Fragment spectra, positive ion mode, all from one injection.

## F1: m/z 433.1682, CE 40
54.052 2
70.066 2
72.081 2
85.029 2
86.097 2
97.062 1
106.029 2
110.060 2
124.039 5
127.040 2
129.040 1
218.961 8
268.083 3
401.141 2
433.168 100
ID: Small ions: 110.060 C6H8NO+, 86.097 C5H12N+, 85.029 C4H5O2+, 72.081 C4H10N+, 70.066 C4H8N+. Commonly read as 86.097 (leucine or isoleucine immonium), 70.066 (proline immonium), though other structures fit. No confident formula. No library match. Eluted at 292 s.

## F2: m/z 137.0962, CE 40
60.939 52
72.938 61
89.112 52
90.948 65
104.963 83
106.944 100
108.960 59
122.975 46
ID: Tentative composition C9H13O+. A better scan would help confirm this. Much of the strong signal is not assigned to this ion. The spectrum may be mixed. Eluted at 292 s.

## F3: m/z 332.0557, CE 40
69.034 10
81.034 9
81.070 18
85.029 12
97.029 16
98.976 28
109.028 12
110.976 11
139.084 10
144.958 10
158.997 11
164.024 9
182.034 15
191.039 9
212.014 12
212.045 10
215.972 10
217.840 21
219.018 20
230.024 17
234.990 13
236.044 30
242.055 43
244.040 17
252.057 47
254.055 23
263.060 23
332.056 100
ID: Tentative composition C11H19KNO6S+. This ion alone may not settle the call. Eluted at 292 s.
Peaks:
- 332.056 precursor
- 263.060 C10H15O6S+
- 244.040 C8H15KNO3S+
- 236.044 C10H13KO4+•
- 230.024 C7H13KNO3S+
- 212.014 C7H11KNO2S+
- 110.976 CH3O4S+
- 109.028 C6H5O2+
- 98.976 H3O4S+
- 97.029 C5H5O2+
- 85.029 C4H5O2+
- 81.070 C6H9+
- 81.034 C5H5O+
- 69.034 C4H5O+

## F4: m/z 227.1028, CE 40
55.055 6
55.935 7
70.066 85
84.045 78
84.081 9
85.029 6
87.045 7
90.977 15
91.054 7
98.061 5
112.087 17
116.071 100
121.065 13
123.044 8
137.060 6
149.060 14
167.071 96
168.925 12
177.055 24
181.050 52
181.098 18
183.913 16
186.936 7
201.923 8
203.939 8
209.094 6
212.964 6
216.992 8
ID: Ion C10H15N2O4+, likely [M+H]+ of C10H14N2O4; structure open. The spectrum may be mixed. Eluted at 292 s.
Peaks:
- 181.098 C9H13N2O2+
- 181.050 C9H9O4+
- 167.071 C9H11O3+
- 149.060 C9H9O2+
- 137.060 C8H9O2+
- 123.044 C7H7O2+
- 121.065 C8H9O+
- 116.071 C5H10NO2+
- 98.061 C5H8NO+
- 91.054 C7H7+
- 87.045 C4H7O2+
- 85.029 C4H5O2+
- 84.081 C5H10N+
- 84.045 C4H6NO+
- 70.066 C4H8N+
- 55.055 C4H7+

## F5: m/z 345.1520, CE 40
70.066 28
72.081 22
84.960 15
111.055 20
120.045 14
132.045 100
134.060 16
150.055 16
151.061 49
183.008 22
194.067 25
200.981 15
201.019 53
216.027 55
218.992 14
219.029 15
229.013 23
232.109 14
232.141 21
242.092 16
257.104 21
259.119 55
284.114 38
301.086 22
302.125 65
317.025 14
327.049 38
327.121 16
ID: Small ions: 111.055 C5H7N2O+, 72.081 C4H10N+, 70.066 C4H8N+. Commonly read as 70.066 (proline immonium), though other structures fit. No confident formula. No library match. The spectrum may be mixed. Eluted at 293 s.

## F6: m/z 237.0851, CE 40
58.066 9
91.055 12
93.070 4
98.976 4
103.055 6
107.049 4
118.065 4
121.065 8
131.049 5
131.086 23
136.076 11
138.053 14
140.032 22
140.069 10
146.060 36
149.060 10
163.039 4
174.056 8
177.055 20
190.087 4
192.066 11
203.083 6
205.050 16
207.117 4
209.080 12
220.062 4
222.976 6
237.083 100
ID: Small ions: 107.049 C7H7O+, 58.066 C3H8N+. No confident formula. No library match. The spectrum may be mixed. Eluted at 293 s.

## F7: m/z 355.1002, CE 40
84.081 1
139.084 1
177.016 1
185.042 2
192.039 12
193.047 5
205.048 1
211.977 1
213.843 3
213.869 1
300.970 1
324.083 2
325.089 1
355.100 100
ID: [M+Na]+ of C14H20O9; a weak lead is Leonuriside A, COc1cc(O)cc(OC)c1OC1OC(CO)C(O)C(O)C1O or something close to it. Eluted at 293 s.
Ranked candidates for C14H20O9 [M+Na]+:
- Leonuriside A, COc1cc(O)cc(OC)c1OC1OC(CO)C(O)C(O)C1O, p=32%
- Koaburaside, COc1cc(OC2OC(CO)C(O)C(O)C2O)cc(OC)c1O, p=16%
- other, p=52%
Peaks:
- 355.100 precursor
- 324.083 C13H17NaO8+•
- 205.048 C9H10NaO4+
- 193.047 C8H10NaO4+
- 192.039 C8H9NaO4+•
- 185.042 C6H10NaO5+
- 177.016 C7H6NaO4+

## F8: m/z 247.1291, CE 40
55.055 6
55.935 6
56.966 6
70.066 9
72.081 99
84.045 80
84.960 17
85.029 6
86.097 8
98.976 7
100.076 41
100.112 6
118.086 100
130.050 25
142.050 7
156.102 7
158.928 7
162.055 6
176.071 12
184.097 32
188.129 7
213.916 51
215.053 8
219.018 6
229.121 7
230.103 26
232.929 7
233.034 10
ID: [M+H]+ of C10H18N2O5; best candidate, uncertain: gamma-glutamylvaline, CC(C)C(NC(=O)CCC(N)C(=O)O)C(=O)O. The spectrum may be mixed. Eluted at 293 s.
Ranked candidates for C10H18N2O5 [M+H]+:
- gamma-glutamylvaline, CC(C)C(NC(=O)CCC(N)C(=O)O)C(=O)O, p=66%
- 2-amino-5-[[(1S)-1-carboxybutyl]amino]-5-oxopentanoic acid, CCCC(NC(=O)CCC(N)C(=O)O)C(=O)O, p=4%
- other, p=30%
Peaks:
- 230.103 C10H16NO5+
- 188.129 C9H18NO3+
- 184.097 C9H14NO3+
- 176.071 C10H10NO2+
- 162.055 C9H8NO2+
- 156.102 C8H14NO2+
- 142.050 C6H8NO3+
- 130.050 C5H8NO3+
- 118.086 C5H12NO2+
- 100.112 C6H14N+
- 100.076 C5H10NO+
- 86.097 C5H12N+
- 85.029 C4H5O2+
- 84.045 C4H6NO+
- 72.081 C4H10N+
- 70.066 C4H8N+
- 55.055 C4H7+

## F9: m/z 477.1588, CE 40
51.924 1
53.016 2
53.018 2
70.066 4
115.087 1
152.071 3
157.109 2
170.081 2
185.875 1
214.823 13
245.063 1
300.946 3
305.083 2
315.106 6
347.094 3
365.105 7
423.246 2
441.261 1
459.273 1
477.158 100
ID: Neutral losses: C6H10O5 to 315.106. Small ions: 157.109 C6H13N4O+, 115.087 C5H11N2O+, 70.066 C4H8N+. Commonly read as 70.066 (proline immonium), though other structures fit. No confident formula. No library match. Eluted at 293 s.

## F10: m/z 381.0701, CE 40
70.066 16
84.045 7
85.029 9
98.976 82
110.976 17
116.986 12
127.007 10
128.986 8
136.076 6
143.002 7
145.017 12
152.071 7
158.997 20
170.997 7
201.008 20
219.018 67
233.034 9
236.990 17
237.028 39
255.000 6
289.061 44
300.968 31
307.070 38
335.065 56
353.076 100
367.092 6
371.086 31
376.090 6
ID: Neutral losses: CO to 353.076, CH2O2 to 335.065, C2H2O3 to 307.070, C6H10O5 to 219.018. Small ions: 152.071 C8H10NO2+, 85.029 C4H5O2+, 84.045 C4H6NO+, 70.066 C4H8N+. Commonly read as 70.066 (proline immonium), though other structures fit. No confident formula. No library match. Eluted at 293 s.

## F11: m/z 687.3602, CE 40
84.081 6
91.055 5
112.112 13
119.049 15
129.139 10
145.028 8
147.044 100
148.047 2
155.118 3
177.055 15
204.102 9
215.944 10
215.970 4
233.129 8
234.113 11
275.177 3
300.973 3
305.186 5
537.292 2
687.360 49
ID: Small ions: 129.139 C7H17N2+, 112.112 C7H14N+, 91.055 C7H7+, 84.081 C5H10N+. No confident formula. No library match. Eluted at 293 s.

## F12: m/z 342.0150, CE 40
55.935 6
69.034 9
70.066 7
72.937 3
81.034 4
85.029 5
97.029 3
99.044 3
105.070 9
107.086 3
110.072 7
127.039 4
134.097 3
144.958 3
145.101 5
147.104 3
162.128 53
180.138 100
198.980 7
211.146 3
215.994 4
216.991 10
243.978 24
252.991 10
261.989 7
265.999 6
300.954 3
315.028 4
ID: Small ions: 110.072 C5H8N3+, 105.070 C8H9+, 85.029 C4H5O2+, 70.066 C4H8N+, 69.034 C4H5O+. No confident formula. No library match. The spectrum may be mixed. Eluted at 293 s.

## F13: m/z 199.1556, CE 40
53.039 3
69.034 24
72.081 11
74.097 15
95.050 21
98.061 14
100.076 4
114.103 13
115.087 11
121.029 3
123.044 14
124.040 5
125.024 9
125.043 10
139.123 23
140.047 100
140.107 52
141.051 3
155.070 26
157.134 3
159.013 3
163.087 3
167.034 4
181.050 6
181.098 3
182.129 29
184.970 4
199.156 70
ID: Ion C9H19N4O+, likely [M+H]+ of C9H18N4O; structure open. The spectrum may be mixed. Eluted at 294 s.
Ranked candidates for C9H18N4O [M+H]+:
- N=C(N)NCCCCNC(=O)C1CC1 (in silico), p=10%
- CC=CC(=O)NCCCCNC(=N)N (in silico), p=4%
- other, p=86%
Peaks:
- 199.156 precursor
- 182.129 C9H16N3O+
- 140.107 C8H14NO+
- 139.123 C8H15N2+
- 115.087 C5H11N2O+
- 114.103 C5H12N3+
- 100.076 C5H10NO+
- 98.061 C5H8NO+
- 95.050 C6H7O+
- 74.097 C4H12N+
- 72.081 C4H10N+
- 69.034 C4H5O+

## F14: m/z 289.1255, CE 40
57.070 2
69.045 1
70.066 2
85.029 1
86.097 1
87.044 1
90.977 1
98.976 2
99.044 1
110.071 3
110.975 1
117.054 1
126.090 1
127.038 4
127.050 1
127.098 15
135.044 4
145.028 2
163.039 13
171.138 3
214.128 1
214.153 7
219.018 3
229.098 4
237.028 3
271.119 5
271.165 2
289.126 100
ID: Small ions: 127.098 C5H11N4+, 117.054 C5H9O3+, 110.071 C5H8N3+, 87.044 C4H7O2+, 86.097 C5H12N+, 85.029 C4H5O2+, 70.066 C4H8N+, 69.045 C3H5N2+, 57.070 C4H9+. Commonly read as 110.071 (histidine immonium), 70.066 (proline immonium), though other structures fit. No confident formula. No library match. Eluted at 294 s.

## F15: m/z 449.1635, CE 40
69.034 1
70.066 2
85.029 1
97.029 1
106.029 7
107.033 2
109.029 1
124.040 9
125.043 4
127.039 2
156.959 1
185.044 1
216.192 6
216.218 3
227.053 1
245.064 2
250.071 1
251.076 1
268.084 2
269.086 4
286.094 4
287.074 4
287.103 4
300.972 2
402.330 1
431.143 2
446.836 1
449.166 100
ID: Small ions: 124.040 C6H6NO2+, 109.029 C6H5O2+, 97.029 C5H5O2+, 85.029 C4H5O2+, 70.066 C4H8N+, 69.034 C4H5O+. Commonly read as 70.066 (proline immonium), though other structures fit. No confident formula. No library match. Eluted at 294 s.

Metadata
Organism or sample type: Triticum aestivum
Mass spectrometer: Thermo Q Exactive HF-X Orbitrap
Method: positive polarity, C18
Strain: Zhoumai 22
Extract: 80% methanol
Material: grain
Sample: cultivar: ZM22; chromatography: Reversed phase; Thermo Hypersil GOLD C18 (100 x 2.1mm, 1.9um)
Dataset: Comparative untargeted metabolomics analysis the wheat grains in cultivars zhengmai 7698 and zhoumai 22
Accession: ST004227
